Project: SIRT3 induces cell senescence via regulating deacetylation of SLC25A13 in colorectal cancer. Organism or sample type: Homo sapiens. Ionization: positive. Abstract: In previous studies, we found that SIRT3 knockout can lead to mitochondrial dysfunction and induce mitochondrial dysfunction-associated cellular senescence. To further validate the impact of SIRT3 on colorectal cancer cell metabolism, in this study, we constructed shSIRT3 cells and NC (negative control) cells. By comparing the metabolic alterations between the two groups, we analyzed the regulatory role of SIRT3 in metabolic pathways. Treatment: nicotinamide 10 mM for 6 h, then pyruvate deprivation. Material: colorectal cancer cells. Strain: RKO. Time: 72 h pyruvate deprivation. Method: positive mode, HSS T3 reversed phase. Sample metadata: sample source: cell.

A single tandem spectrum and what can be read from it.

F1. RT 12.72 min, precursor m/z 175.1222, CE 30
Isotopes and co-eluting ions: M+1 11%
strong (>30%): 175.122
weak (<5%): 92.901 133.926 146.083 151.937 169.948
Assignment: Composition C11H15N2+; not identified further. A better scan would help confirm this.
